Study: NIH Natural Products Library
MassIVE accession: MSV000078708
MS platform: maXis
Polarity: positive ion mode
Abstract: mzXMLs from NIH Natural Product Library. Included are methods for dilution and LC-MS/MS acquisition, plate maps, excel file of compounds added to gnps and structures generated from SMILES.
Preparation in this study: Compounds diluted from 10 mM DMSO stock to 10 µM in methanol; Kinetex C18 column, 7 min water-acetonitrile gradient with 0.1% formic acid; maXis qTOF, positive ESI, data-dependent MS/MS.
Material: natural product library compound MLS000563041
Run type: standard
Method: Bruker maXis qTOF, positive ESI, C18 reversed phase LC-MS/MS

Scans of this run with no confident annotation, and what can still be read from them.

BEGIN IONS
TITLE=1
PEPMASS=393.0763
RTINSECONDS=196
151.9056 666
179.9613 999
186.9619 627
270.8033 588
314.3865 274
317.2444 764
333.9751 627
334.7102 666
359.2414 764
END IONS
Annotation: Best ion formula, uncertain: C20H14ClN4O3+. A better scan would help confirm this.

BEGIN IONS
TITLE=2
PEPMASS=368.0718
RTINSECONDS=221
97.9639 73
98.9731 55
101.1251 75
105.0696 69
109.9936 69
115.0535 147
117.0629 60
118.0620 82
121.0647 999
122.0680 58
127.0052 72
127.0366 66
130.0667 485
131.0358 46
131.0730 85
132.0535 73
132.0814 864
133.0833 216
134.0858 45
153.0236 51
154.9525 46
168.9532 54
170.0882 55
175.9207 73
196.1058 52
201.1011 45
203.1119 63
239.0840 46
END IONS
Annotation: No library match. Formula: undetermined.

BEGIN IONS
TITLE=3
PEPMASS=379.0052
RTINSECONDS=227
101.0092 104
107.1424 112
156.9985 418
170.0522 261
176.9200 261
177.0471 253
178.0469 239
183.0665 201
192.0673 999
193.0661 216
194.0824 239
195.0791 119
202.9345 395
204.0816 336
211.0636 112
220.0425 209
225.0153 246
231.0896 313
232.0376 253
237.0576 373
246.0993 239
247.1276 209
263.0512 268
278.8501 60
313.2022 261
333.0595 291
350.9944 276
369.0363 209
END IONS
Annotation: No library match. Ranked ion formulas (unconfirmed): C17H13Cl2N2O2S+, score 0.18.

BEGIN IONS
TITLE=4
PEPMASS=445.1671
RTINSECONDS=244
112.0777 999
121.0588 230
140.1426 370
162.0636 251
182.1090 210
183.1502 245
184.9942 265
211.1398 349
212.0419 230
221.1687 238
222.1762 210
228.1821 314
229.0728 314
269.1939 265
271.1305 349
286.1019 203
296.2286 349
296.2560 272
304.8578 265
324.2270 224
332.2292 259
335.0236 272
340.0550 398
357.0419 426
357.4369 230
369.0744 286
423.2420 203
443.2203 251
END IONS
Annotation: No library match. Formula: undetermined. Low-mass fragments fit 140.1426 C9H18N+, 112.0777 C6H10NO+.

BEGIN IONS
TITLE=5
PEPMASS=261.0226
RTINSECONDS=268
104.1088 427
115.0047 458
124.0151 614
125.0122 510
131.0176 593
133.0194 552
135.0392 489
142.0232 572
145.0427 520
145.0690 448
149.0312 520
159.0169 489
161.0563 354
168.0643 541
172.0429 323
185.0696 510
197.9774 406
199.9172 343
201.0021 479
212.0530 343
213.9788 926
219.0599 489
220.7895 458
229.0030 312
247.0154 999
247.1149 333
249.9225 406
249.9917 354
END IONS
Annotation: The ion at 131.0176 would be the monomer if this is a proton-bound dimer. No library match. Formula: undetermined. Losses from the precursor: C2H4O2 to 201.0021.

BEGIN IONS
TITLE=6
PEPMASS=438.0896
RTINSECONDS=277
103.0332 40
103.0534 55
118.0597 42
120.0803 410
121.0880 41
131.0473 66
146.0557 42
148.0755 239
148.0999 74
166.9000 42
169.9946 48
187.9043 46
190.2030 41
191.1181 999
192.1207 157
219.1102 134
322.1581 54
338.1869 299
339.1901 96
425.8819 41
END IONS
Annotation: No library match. Formula: undetermined.

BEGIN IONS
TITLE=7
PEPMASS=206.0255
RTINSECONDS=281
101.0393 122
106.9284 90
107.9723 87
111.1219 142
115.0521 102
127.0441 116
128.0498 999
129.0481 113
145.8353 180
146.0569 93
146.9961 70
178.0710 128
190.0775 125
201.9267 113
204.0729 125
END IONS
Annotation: Best ion formula, uncertain: C10H8NO2S+. A better scan would help confirm this.

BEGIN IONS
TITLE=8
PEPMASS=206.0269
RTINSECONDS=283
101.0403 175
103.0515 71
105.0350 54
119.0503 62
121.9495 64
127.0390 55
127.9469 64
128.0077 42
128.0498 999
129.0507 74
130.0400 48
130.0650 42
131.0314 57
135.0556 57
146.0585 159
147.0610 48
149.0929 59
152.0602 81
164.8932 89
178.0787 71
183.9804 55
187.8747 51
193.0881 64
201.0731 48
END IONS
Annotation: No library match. Ranked ion formulas (unconfirmed): C10H8NO2S+, score 0.25.

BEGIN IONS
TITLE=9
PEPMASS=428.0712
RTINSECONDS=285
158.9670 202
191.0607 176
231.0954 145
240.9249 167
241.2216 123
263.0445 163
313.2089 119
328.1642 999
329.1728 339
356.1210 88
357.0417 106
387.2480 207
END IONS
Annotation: Best ion formula, uncertain: C20H18N3O4S2+. Another ion of the same compound would help confirm this. Much of the strong signal is not assigned to this ion.

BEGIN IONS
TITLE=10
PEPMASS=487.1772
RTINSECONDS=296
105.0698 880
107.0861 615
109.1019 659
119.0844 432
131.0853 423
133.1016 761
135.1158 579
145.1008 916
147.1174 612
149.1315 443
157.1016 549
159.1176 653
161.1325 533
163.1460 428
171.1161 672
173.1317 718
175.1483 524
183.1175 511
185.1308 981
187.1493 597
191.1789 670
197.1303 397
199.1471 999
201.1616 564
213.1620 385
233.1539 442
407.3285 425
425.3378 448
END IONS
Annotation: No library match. Ranked ion formulas (unconfirmed): C22H31O12+, score 0.18.

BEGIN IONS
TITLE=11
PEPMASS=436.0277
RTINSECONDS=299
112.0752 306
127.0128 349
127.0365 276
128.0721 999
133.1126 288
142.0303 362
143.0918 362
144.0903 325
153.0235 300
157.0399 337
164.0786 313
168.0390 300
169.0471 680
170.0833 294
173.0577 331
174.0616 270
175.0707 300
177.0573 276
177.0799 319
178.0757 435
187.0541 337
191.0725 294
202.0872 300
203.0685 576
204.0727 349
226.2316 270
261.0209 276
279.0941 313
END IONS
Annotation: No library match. Formula: undetermined. Low-mass fragments fit 168.0390 C6H6N3O3+.

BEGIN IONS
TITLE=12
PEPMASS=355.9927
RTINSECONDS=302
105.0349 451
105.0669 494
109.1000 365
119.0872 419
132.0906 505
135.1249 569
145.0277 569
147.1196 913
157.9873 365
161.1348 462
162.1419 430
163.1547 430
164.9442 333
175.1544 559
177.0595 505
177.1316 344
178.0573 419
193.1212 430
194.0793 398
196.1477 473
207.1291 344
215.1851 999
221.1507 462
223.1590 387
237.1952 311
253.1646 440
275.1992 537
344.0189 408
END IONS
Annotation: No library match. Formula: undetermined.

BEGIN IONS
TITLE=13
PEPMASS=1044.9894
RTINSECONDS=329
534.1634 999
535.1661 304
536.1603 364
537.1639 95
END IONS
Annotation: Best ion formula, uncertain: C67H130NO6+. Much of the strong signal is not assigned to this ion.

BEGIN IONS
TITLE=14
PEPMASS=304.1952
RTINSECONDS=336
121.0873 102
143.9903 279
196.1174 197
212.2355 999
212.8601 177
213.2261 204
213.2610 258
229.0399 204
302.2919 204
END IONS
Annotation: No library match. Ranked ion formulas (unconfirmed): C15H30NO3S+, score 0.14.

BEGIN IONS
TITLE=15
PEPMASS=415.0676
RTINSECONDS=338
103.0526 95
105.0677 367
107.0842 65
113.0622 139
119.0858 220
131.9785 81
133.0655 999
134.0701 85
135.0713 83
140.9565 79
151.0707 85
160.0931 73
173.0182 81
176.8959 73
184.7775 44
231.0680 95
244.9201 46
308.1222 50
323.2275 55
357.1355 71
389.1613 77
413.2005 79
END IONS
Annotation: [M+H]+ of C23H20Cl2OS; best candidate, uncertain: Cc1ccc(C(=O)CC(Sc2ccc(Cl)cc2)c2ccc(Cl)cc2)cc1C. A better scan would help confirm this.
Possible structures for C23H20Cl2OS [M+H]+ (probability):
- Cc1ccc(C(=O)CC(Sc2ccc(Cl)cc2)c2ccc(Cl)cc2)cc1C: 50%
- other: 50%
Fragment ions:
- 107.0842 C8H11+
- 119.0858 C9H11+
- 133.0655 C9H9O+
- 173.0182 C8H10ClS+

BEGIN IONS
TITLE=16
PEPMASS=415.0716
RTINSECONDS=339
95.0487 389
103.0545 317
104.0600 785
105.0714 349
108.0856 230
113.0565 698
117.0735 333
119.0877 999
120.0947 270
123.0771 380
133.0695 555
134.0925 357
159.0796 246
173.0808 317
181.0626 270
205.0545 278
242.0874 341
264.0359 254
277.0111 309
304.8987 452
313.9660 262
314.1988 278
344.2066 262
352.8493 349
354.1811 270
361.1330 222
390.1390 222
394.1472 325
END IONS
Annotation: Best ion formula, uncertain: C23H21Cl2OS+. A better scan would help confirm this. Much of the strong signal is not assigned to this ion.

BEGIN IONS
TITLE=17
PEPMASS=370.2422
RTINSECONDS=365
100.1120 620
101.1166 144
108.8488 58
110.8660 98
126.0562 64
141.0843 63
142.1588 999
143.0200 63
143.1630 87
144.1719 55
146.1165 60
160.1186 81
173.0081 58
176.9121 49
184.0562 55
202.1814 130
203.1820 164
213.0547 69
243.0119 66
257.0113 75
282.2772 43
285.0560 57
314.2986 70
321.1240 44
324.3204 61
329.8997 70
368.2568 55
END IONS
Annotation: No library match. Ranked ion formulas (unconfirmed): C16H36NO8+, score 0.27. Low-mass fragments fit 142.1588 C9H20N+, 100.1120 C6H14N+.

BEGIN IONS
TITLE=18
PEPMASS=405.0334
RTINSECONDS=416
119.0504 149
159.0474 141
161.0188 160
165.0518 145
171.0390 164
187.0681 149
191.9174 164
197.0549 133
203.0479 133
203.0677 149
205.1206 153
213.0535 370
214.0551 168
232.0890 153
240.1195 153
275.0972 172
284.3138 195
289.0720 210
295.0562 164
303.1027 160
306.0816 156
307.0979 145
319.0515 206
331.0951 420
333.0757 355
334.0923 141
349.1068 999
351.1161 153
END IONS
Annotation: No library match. Formula: undetermined. Low-mass fragments fit 171.0390 C6H7N2O4+.

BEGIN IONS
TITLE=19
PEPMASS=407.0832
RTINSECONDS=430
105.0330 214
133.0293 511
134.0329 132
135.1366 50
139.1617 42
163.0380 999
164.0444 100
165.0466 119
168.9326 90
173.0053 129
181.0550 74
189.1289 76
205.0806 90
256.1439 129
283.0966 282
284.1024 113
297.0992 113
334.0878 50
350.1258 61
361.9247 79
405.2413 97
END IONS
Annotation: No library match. Ranked ion formulas (unconfirmed): C17H19N4O4S2+, score 0.14.
